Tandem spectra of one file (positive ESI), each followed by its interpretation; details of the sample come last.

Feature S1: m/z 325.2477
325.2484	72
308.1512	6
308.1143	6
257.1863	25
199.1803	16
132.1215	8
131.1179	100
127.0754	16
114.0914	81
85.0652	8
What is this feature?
Ion C18H33N2O3+, likely [M+H]+ of C18H32N2O3; structure open. It comes off at 4.3 min.
Peaks:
- 85.0652: C5H9O+
- 114.0914: C6H12NO+
- 127.0754: C7H11O2+
- 131.1179: C6H15N2O+
- 199.1803: C11H23N2O+
- 257.1863: C13H25N2O3+
- 325.2484: C18H33N2O3+ precursor

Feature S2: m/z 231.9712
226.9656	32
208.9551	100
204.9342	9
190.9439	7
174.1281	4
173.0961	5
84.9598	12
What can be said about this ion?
Likely inorganic or metal-containing ion. It comes off at 4.2 min.

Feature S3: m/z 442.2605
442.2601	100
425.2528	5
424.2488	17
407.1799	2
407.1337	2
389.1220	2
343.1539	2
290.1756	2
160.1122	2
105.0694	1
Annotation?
Precursor loses H2O to 424.2488. Candidate ion formulas, none certain: C26H36NO5+ 0.73. If C26H36NO5+: fragment formulas: 424.2488 C26H34NO4+, 343.1539 C20H23O5+, 290.1756 C17H24NO3+, 160.1122 C11H14N+, 105.0694 C8H9+. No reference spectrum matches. It comes off at 4.7 min.

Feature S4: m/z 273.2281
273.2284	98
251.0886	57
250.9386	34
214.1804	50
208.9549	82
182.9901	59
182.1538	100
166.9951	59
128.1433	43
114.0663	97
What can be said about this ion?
No confident formula. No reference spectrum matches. It comes off at 5.6 min.

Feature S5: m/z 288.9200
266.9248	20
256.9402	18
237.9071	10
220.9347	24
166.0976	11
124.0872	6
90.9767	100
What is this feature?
Likely inorganic or metal-containing ion. This scan alone may not settle the call. It comes off at 4.8 min.

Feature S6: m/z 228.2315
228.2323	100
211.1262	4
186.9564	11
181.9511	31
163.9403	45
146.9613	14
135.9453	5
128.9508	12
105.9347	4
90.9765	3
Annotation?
Likely inorganic or metal-containing ion. It comes off at 5.6 min.

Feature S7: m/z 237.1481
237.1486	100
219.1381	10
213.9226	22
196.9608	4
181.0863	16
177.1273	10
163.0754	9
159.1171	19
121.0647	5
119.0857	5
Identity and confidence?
Ion C14H21O3+, likely [M+H]+ of C14H20O3; structure open. It comes off at 6.2 min.
Peaks:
- 119.0857: C9H11+
- 121.0647: C8H9O+
- 159.1171: C12H15+
- 163.0754: C10H11O2+
- 177.1273: C12H17O+
- 181.0863: C10H13O3+
- 219.1381: C14H19O2+
- 237.1486: C14H21O3+ precursor

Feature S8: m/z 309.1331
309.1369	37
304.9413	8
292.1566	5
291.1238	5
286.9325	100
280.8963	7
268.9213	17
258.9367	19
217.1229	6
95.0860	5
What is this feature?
Tentative composition C16H21O6+. This scan alone may not settle the call. Much of the strong signal is not assigned to this ion. It comes off at 4.7 min.

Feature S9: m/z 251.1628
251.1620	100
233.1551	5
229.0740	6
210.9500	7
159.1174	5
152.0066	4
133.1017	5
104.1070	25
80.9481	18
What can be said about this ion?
No confident formula. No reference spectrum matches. It comes off at 5.8 min.

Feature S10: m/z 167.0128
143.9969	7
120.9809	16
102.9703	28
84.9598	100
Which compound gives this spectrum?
Likely inorganic or metal-containing ion. It comes off at 6.2 min.

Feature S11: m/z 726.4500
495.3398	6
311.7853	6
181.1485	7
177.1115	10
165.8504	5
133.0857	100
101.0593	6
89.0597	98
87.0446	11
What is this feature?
Ion C31H68NO17+, likely [M+NH4]+ of C31H64O17; structure open. Class: Glycerolipids. It comes off at 4.7 min.
Peaks:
- 87.0446: C4H7O2+
- 89.0597: C4H9O2+
- 101.0593: C5H9O2+
- 133.0857: C6H13O3+
- 177.1115: C8H17O4+
Possible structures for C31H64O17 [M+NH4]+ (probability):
- OCCOCCOCCOCCOCCOCCOCCOCC(O)COCCOCCOCCOCCOCCOCCOCCO (in silico) 7%
- OCCOCCOCCOCCOCCOCCOCCOCCOCC(O)COCCOCCOCCOCCOCCOCCO (in silico) 3%
- none of these 90%

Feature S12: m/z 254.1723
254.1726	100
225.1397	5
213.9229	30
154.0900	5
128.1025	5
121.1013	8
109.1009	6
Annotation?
Composition C12H25NNaO3+; not identified further. Another ion of the same compound would help confirm this. It comes off at 6.5 min.

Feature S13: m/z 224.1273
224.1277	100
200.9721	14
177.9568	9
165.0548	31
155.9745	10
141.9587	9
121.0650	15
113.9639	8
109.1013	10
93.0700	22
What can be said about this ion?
Tentative composition C12H18NO3+. It comes off at 5.4 min.
Peaks:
- 93.0700: C7H9+
- 109.1013: C8H13+
- 121.0650: C8H9O+
- 165.0548: C9H9O3+
- 224.1277: C12H18NO3+ precursor

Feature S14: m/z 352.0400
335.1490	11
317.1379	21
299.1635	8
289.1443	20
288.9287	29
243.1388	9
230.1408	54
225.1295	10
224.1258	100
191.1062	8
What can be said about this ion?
No confident formula. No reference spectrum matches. It comes off at 5.5 min.

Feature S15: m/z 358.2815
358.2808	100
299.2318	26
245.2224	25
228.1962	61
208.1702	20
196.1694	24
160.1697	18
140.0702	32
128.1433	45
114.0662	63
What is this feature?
No confident formula. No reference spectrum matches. It comes off at 5.6 min.

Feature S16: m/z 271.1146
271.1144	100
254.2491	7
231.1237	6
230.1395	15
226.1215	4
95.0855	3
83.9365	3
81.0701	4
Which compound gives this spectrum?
No confident formula. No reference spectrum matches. It comes off at 6.5 min.

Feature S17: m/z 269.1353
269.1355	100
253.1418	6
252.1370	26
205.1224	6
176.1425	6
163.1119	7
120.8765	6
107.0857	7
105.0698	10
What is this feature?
No confident formula. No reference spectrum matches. It comes off at 5.1 min.

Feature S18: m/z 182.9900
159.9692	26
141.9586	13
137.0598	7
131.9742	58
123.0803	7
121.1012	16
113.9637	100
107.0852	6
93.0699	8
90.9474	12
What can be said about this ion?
Likely inorganic or metal-containing ion. It comes off at 5.0 min.

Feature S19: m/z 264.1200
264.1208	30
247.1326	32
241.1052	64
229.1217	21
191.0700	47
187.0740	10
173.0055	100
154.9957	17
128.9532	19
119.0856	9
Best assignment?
No confident formula. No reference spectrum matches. It comes off at 6.2 min.

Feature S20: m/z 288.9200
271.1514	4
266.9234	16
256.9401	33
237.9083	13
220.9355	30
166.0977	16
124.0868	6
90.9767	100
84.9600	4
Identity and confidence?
Likely inorganic or metal-containing ion. This scan alone may not settle the call. It comes off at 4.2 min.

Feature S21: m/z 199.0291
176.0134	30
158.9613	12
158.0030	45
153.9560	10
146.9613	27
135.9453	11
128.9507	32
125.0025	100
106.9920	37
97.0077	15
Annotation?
Likely inorganic or metal-containing ion. This scan alone may not settle the call. It comes off at 5.5 min.

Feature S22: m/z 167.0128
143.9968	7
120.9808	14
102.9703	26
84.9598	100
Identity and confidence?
Likely inorganic or metal-containing ion. It comes off at 4.8 min.

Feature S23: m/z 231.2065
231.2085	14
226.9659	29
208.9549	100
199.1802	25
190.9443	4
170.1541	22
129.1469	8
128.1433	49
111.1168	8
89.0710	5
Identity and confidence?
Composition C12H27N2O2+; not identified further. This scan alone may not settle the call. Much of the strong signal is not assigned to this ion. It comes off at 5.3 min.

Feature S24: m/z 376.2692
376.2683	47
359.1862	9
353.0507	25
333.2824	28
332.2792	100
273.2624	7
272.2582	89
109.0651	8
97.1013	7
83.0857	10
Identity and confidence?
Precursor loses CO2 to 332.2792. Candidate ion formulas, none certain: C19H38NO6+ 0.46. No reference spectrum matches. It comes off at 6.6 min.

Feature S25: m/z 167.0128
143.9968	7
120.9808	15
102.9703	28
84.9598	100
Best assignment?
Likely inorganic or metal-containing ion. It comes off at 4.3 min.

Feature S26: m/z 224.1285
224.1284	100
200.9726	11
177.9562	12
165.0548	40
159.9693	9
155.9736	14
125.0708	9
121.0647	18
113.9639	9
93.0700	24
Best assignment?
Composition C12H18NO3+; not identified further. It comes off at 6.5 min.

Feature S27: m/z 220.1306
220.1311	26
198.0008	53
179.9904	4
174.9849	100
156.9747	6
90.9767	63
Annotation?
Likely inorganic or metal-containing ion. This scan alone may not settle the call. It comes off at 5.9 min.

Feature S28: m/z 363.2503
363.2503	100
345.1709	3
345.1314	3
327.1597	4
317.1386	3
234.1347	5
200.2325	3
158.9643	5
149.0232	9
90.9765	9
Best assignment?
Tentative composition C20H36NaO4+. This spectrum alone may not be enough to confirm it. It comes off at 5.4 min.

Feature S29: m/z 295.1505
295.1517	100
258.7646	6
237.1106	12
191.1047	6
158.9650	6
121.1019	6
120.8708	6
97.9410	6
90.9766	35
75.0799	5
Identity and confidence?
Tentative composition C14H24NaO5+. Another ion of the same compound would help confirm this. It comes off at 6.6 min.

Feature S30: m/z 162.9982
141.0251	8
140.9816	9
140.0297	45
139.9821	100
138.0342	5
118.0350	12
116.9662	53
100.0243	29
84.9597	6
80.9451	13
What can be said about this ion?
Likely inorganic or metal-containing ion. It comes off at 6.2 min.

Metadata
Source given for the study: environmental samples
Instrument: Q Exactive
Preparation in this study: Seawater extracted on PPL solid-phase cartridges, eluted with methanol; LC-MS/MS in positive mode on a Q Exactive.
Method: positive mode
Material: seawater dissolved organic matter
Extract: PPL solid-phase extraction
Study: Marine DOM Hawaii K-Bay Survey
Keywords: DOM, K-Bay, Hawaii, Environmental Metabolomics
